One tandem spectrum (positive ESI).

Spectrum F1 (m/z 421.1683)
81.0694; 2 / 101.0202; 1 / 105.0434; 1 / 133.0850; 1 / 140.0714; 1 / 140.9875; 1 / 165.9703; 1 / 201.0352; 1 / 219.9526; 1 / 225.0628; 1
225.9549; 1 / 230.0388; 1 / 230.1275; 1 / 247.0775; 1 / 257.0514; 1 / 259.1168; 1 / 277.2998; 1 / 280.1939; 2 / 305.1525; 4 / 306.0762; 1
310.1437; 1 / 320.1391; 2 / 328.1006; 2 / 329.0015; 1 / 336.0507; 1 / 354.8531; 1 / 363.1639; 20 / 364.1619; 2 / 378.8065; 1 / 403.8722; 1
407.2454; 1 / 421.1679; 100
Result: Fragments with one fitting formula: 140.0714 C7H10NO2+, 81.0694 C6H9+. Ranked ion formulas (unconfirmed): C23H25N4O2S+ (score 0.11, explains 79%). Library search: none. Retention time: 0.5 min.

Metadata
Sample origin: Homo sapiens
MS platform: maXis
Material: feces (swab extract)
Extract: 90% ethanol-water
Data set: AMG Veg 500 09222016
Accession: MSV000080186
